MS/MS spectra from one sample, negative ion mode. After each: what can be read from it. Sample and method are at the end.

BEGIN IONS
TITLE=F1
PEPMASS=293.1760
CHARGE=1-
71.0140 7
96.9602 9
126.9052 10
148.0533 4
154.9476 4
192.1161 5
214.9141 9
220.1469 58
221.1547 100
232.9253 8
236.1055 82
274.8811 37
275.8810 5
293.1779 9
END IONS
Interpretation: Tentative formulas, best first: C17H25O4- 0.88. Assuming C17H25O4-: peaks explained: 221.1547 C14H21O2-, 71.0140 C3H3O2-. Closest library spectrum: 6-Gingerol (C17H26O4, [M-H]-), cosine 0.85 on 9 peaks; too weak to name it. It comes off at 10.8 min. CE 77.

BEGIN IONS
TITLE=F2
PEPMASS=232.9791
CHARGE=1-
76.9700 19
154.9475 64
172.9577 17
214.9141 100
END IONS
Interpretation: Likely inorganic or metal-containing ion. It comes off at 10.8 min. CE 77.

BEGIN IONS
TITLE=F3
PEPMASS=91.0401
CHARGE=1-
44.9982 27 CHO2- (loss of C2H6O)
58.0060 14
59.0139 100 C2H3O2- (loss of CH4O)
71.0138 11
72.9931 16
89.0244 28
91.0401 21 C3H7O3- (precursor)
END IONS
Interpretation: [M-H]- of C3H8O3; best candidate, uncertain: Glycerol, OCC(O)CO. Class: Organooxygen compounds. It comes off at 10.8 min. CE 77.
Possible structures for C3H8O3 [M-H]- (probability): 67% Glycerol, OCC(O)CO | 33% none of these

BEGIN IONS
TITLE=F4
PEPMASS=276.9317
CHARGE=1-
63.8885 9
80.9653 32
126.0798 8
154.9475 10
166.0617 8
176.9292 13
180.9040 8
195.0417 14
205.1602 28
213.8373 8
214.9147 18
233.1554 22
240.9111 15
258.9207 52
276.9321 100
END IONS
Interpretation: Likely inorganic or metal-containing ion. It comes off at 10.8 min. CE 77.

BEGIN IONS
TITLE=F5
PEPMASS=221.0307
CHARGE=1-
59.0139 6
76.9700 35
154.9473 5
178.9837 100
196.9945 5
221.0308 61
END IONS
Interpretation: Likely inorganic or metal-containing ion. It comes off at 10.8 min. CE 77.

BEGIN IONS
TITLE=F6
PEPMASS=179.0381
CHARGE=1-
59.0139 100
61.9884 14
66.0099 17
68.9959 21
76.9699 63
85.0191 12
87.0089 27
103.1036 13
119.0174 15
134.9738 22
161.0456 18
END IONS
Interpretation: Mass differences fit C2H4O2 to 119.0174. Tentative formulas, best first: C6H11O4S- 0.87. Assuming C6H11O4S-: main product ions: 119.0174 C4H7O2S-, 87.0089 C3H3O3-, 76.9699 CHO2S-, 59.0139 C2H3O2-. It comes off at 10.8 min. CE 77.

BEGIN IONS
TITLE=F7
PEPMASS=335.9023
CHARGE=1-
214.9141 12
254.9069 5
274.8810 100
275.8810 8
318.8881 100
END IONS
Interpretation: Likely inorganic or metal-containing ion. It comes off at 10.8 min. CE 77.

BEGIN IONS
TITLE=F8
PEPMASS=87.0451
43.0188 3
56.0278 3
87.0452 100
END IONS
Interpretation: Ion formula probably C4H7O2-. A better scan would help confirm this. The spectrum may be mixed. It comes off at 10.8 min. CE 77.

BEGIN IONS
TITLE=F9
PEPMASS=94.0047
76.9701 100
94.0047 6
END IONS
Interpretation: Likely inorganic or metal-containing ion. It comes off at 10.8 min. CE 77.

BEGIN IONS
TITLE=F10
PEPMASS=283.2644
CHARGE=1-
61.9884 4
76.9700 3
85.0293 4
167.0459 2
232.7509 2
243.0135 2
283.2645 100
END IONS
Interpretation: The ion is C18H35O2-. It comes off at 10.9 min. CE 77.

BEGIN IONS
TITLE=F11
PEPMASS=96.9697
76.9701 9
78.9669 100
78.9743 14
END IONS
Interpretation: Likely inorganic or metal-containing ion. The spectrum may be mixed. It comes off at 10.9 min. CE 77.

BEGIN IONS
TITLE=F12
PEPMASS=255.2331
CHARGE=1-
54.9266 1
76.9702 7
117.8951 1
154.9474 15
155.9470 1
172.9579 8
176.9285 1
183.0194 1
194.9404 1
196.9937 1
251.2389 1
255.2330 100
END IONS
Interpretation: The ion is C16H31O2-. It comes off at 10.8 min. CE 77.

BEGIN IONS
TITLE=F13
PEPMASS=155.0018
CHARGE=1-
59.0138 100 C2H3O2- (loss of CH4O3S)
76.9700 40 CHO2S- (loss of C2H6O3)
END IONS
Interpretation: Ion formula probably C3H7O5S-. This spectrum alone may not be enough to confirm it. It comes off at 10.8 min. CE 77.
Possible structures for C3H8O5S [M-H]- (probability): 45% LLQ, O=S(=O)(O)CC(O)CO | 3% 2,2-dihydroxypropane-1-sulfonic acid, CC(O)(O)CS(=O)(=O)O | 52% none of these

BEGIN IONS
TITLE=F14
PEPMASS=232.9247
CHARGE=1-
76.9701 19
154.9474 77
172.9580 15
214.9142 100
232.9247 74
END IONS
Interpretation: Likely inorganic or metal-containing ion. The spectrum may be mixed. It comes off at 10.9 min. CE 77.

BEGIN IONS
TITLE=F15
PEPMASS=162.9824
61.9883 74
116.9212 6
118.9926 100 C2F5- (loss of CO2)
119.0502 5
135.9452 16
END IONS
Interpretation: Ion formula probably C3F5O2-. It comes off at 10.8 min. CE 77.

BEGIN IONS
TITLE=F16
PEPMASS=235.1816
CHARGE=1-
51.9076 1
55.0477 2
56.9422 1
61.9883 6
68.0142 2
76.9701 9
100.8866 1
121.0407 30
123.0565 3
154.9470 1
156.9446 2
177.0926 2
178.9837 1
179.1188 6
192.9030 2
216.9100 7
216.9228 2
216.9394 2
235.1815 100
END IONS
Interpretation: Mass differences fit C4H8 to 179.1188. Small ions: 123.0565 C6H7N2O-, 68.0142 C3H2NO-. Tentative formulas, best first: C14H23N2O- 0.38. It comes off at 10.8 min. CE 77.

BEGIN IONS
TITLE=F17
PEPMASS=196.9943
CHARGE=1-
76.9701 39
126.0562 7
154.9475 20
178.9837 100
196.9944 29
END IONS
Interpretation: Likely inorganic or metal-containing ion. It comes off at 10.9 min. CE 77.

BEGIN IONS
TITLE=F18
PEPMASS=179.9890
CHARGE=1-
41.9985 3 CNO- (loss of C2F6)
52.0292 1
61.9884 2
68.9958 26 CF3- (loss of C2F3NO)
179.9890 100 C3F6NO- (precursor)
END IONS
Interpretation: Ion C3F6NO-, likely [M-H]- of C3HF6NO; structure open. It comes off at 10.8 min. CE 77.
Possible structures for C3HF6NO [M-H]- (probability): 29% N-(1,1,1,3,3,3-hexafluoropropan-2-ylidene)hydroxylamine, ON=C(C(F)(F)F)C(F)(F)F | 28% 2,2,2-trifluoro-N-(trifluoromethyl)acetamide, O=C(NC(F)(F)F)C(F)(F)F | 43% none of these

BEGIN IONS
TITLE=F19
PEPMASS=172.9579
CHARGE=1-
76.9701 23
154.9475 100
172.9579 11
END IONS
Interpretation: Likely inorganic or metal-containing ion. It comes off at 10.9 min. CE 77.

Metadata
Sample origin: Mus musculus
MS platform: Thermo orbitrap exploris 240
Treatment: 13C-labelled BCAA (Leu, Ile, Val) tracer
Material: differentiated brown adipocytes
Genotype: MBC knockout
Time: 2 h
Run details: chromatography: HILIC; ACQUITY UPLC BEH Amide (100 × 2.1mm, 1.7um)
Title: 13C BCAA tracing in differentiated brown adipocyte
